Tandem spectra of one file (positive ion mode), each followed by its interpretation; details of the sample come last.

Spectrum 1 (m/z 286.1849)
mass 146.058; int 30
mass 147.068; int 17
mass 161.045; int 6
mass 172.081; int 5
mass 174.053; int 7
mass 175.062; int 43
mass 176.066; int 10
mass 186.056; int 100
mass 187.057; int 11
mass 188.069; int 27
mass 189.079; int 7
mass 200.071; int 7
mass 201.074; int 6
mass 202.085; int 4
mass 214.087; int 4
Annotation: Probably not a sample metabolite as such: calcium adduct ion, CaC15H29NNa+. It comes off at 5.1 min.

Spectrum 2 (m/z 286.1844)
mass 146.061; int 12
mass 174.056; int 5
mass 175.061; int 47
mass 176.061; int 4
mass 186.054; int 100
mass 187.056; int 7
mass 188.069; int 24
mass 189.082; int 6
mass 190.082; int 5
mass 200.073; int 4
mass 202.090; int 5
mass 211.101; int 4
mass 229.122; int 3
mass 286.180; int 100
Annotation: Probably not a sample metabolite as such: calcium adduct ion, CaC17H28N+. It comes off at 5.1 min.

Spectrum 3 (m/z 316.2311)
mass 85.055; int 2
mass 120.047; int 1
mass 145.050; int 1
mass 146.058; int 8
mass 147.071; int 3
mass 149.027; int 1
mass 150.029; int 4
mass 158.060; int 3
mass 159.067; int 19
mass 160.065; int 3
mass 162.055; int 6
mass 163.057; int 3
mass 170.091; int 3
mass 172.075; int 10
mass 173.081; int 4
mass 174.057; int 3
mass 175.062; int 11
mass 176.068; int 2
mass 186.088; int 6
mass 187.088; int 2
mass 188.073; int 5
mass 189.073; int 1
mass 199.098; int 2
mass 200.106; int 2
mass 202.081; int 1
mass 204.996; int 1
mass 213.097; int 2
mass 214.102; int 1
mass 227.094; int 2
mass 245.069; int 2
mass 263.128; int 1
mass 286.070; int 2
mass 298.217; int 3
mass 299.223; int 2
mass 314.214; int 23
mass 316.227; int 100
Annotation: Losses from the precursor: H2O to 298.217. Peaks explained: 172.075 C11H10NO+, 162.055 C9H8NO2+. Best ion formula, uncertain: C20H30NO2+. It comes off at 5.2 min.

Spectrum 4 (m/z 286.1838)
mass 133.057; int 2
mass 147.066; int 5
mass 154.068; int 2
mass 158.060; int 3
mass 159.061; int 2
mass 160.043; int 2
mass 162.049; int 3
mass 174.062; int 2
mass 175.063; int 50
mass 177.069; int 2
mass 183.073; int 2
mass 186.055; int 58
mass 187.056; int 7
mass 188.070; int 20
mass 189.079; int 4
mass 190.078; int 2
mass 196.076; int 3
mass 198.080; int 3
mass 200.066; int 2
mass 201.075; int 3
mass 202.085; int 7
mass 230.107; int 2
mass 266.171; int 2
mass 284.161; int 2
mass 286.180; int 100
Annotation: Probably not a sample metabolite as such: calcium adduct ion, CaC15H29NNa+. It comes off at 5.1 min.

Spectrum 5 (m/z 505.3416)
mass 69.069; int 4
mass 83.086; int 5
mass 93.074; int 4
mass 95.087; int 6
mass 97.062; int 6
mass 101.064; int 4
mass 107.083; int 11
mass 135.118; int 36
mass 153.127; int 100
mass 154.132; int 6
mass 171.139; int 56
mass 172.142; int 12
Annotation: Fragments: 171.139 C10H19O2+, 153.127 C10H17O+, 135.118 C10H15+. [M+H]+ of C26H48O9; probably Rha-C10-C10, CCCCCCCC(CC(=O)O)OC(=O)CC(CCCCCCC)OC1OC(C)C(O)C(O)C1O or a near isomer. Class: Fatty Acyls. It comes off at 5.1 min.
Possible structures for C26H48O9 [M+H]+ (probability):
- 0.79 Rha-C10-C10, CCCCCCCC(CC(=O)O)OC(=O)CC(CCCCCCC)OC1OC(C)C(O)C(O)C1O
- 0.21 something else

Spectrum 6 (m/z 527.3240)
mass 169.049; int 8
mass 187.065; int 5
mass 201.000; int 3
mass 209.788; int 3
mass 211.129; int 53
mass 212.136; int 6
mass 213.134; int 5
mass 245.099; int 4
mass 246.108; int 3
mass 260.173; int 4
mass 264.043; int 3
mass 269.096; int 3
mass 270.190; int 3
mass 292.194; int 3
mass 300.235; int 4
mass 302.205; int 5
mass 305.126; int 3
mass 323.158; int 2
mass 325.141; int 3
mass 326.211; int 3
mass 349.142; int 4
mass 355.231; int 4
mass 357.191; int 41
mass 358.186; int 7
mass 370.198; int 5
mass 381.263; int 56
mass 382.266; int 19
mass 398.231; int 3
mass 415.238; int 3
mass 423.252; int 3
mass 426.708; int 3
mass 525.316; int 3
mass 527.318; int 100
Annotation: Losses from the precursor: C6H10O4 to 381.263. Assigned ions: 305.126 C13H21O8+, 211.129 C10H20NaO3+. [M+Na]+ of C26H48O9; probably Rha-C10-C10, CCCCCCCC(CC(=O)O)OC(=O)CC(CCCCCCC)OC1OC(C)C(O)C(O)C1O or a near isomer. Class: Fatty Acyls. It comes off at 5.1 min.
Possible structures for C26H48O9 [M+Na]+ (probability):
- 0.78 Rha-C10-C10, CCCCCCCC(CC(=O)O)OC(=O)CC(CCCCCCC)OC1OC(C)C(O)C(O)C1O
- 0.22 something else

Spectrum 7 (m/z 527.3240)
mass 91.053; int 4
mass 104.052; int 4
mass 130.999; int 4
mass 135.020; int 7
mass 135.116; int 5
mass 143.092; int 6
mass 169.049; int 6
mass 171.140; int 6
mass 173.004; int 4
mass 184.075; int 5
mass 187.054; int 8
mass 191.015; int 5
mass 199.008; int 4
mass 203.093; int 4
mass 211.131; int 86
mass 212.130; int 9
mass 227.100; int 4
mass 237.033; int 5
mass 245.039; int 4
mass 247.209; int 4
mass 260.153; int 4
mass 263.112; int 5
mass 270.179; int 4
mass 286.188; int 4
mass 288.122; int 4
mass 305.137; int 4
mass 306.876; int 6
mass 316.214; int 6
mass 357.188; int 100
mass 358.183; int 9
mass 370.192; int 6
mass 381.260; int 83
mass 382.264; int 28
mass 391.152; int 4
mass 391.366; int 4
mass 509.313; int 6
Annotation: Assigned ions: 509.313 C26H46NaO8+, 173.004 C4H6NaO6+, 171.140 C10H19O2+, 169.049 C8H9O4+, 130.999 C4H3O5+. [M+Na]+ of C26H48O9; probably Rha-C10-C10, CCCCCCCC(CC(=O)O)OC(=O)CC(CCCCCCC)OC1OC(C)C(O)C(O)C1O or a near isomer. Class: Fatty Acyls. It comes off at 5.2 min.
Possible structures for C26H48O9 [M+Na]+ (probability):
- 0.77 Rha-C10-C10, CCCCCCCC(CC(=O)O)OC(=O)CC(CCCCCCC)OC1OC(C)C(O)C(O)C1O
- 0.23 something else

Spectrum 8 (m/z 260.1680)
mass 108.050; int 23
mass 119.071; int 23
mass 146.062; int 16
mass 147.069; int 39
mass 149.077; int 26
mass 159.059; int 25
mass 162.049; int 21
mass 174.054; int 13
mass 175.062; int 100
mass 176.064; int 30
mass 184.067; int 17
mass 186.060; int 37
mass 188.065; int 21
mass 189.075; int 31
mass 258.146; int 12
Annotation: Best ion formula, uncertain: C16H22NO2+. A better scan would help confirm this. It comes off at 5.1 min.

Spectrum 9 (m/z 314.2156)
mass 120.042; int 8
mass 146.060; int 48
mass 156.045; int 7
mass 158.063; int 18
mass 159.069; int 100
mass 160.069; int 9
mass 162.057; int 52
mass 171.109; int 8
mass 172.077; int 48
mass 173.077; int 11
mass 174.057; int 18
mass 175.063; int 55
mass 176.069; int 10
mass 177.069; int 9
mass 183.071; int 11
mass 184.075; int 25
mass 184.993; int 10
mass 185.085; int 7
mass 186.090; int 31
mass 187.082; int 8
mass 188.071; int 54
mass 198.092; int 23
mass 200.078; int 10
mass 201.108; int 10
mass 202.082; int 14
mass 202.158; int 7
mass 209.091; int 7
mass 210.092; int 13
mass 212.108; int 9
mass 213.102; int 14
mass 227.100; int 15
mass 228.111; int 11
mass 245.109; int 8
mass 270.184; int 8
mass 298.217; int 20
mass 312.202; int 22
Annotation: Assigned ions: 188.071 C11H10NO2+, 186.090 C12H12NO+, 184.075 C12H10NO+, 172.077 C11H10NO+, 162.057 C9H8NO2+, 146.060 C9H8NO+. Best ion formula, uncertain: C20H28NO2+. It comes off at 5.1 min.
Possible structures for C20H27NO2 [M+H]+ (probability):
- 0.07 1-hydroxy-2-[(Z)-undec-4-enyl]quinolin-4-one, CCCCCCC=CCCCc1cc(=O)c2ccccc2n1O
- 0.05 1-methoxy-3-methyl-2-[(E)-non-2-enyl]quinolin-4-one, CCCCCCC=CCc1c(C)c(=O)c2ccccc2n1OC
- 0.88 something else

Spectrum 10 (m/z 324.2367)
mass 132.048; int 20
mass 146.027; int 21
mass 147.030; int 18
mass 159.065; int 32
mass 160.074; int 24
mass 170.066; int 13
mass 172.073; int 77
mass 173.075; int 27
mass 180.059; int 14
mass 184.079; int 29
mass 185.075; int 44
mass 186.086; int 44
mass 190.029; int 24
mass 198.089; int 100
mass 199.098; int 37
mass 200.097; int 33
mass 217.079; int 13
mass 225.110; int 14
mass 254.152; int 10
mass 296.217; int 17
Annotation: Best ion formula, uncertain: C22H30NO+. A better scan would help confirm this. Some main peaks are unassigned, so the spectrum may be mixed. It comes off at 5.1 min.

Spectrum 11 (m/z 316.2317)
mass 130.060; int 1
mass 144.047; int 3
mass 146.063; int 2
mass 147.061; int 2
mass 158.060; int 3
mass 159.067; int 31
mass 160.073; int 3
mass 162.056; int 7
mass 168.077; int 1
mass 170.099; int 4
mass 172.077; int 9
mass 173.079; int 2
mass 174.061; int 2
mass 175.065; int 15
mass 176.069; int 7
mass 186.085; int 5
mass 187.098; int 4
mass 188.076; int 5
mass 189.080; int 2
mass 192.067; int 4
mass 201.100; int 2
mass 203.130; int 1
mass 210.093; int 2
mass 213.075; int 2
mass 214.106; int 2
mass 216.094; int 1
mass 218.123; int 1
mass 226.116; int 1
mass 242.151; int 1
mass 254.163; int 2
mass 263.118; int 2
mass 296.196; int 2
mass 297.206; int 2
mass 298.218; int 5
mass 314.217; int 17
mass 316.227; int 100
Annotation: Losses from the precursor: H2O to 298.218. Assigned ions: 298.218 C20H28NO+, 172.077 C11H10NO+, 162.056 C9H8NO2+. Best ion formula, uncertain: C20H30NO2+. It comes off at 5.2 min.

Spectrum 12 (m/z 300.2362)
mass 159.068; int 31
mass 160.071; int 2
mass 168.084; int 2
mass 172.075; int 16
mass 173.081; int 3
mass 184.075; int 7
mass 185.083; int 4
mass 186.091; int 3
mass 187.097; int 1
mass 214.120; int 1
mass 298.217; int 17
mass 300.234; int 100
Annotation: Fragment formulas: 186.091 C12H12NO+, 172.075 C11H10NO+. [M+H]+ of C20H29NO; probably 2-Undecyl-4(1H)-quinolinone, CCCCCCCCCCCc1cc(=O)c2ccccc2[nH]1 or a near isomer. It comes off at 5.1 min.
Possible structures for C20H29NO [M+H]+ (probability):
- 0.73 2-Undecyl-4(1H)-quinolinone, CCCCCCCCCCCc1cc(=O)c2ccccc2[nH]1
- 0.27 something else

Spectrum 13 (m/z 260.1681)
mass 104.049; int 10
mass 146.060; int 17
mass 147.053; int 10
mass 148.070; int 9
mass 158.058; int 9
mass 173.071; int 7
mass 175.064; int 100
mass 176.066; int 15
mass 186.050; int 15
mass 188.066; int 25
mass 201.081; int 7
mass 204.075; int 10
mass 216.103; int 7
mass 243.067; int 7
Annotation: Probably not a sample metabolite as such: calcium adduct ion, CaC15H26N+. It comes off at 5.1 min.

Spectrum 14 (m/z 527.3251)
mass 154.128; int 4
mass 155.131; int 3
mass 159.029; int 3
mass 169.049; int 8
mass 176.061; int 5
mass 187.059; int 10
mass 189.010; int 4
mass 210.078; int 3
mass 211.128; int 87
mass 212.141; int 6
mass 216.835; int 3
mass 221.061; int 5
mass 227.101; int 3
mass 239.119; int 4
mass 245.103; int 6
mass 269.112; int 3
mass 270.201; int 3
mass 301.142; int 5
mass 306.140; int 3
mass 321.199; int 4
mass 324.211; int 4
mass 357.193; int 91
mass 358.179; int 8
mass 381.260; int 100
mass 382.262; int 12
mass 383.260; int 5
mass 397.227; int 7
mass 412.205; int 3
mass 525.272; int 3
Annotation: Peaks explained: 357.193 C18H29O7+, 245.103 C11H17O6+, 211.128 C10H20NaO3+. [M+Na]+ of C26H48O9; probably Rha-C10-C10, CCCCCCCC(CC(=O)O)OC(=O)CC(CCCCCCC)OC1OC(C)C(O)C(O)C1O or a near isomer. Class: Fatty Acyls. It comes off at 5.2 min.
Possible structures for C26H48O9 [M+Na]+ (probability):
- 0.78 Rha-C10-C10, CCCCCCCC(CC(=O)O)OC(=O)CC(CCCCCCC)OC1OC(C)C(O)C(O)C1O
- 0.22 something else

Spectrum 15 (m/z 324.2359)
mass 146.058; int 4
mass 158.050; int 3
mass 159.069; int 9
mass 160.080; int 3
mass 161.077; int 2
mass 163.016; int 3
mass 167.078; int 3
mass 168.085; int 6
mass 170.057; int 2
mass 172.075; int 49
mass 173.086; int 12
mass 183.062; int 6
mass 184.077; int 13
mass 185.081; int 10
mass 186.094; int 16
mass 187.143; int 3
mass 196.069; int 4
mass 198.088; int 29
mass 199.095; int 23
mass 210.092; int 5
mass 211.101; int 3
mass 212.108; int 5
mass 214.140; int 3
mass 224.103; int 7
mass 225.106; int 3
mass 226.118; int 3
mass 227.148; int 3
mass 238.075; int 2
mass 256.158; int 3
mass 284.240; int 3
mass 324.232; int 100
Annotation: Best ion formula, uncertain: C22H30NO+. A better scan would help confirm this. It comes off at 5.1 min.

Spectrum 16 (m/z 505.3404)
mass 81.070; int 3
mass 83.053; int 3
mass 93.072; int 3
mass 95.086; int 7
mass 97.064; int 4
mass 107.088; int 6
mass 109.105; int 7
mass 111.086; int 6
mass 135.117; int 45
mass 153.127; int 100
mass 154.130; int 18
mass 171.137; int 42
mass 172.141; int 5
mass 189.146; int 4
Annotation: Assigned ions: 189.146 C10H21O3+, 171.137 C10H19O2+, 153.127 C10H17O+, 135.117 C10H15+, 95.086 C7H11+. [M+H]+ of C26H48O9; probably Rha-C10-C10, CCCCCCCC(CC(=O)O)OC(=O)CC(CCCCCCC)OC1OC(C)C(O)C(O)C1O or a near isomer. It comes off at 5.2 min.
Possible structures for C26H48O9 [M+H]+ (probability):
- 0.79 Rha-C10-C10, CCCCCCCC(CC(=O)O)OC(=O)CC(CCCCCCC)OC1OC(C)C(O)C(O)C1O
- 0.21 something else

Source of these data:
Species: Pseudomonas aeruginosa
MS platform: microTOF LC
Study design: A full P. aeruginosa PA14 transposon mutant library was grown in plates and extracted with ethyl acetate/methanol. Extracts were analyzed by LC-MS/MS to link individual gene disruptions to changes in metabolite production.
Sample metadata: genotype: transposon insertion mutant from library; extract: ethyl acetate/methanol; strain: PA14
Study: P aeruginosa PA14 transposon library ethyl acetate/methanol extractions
Keywords: proteomics
MassIVE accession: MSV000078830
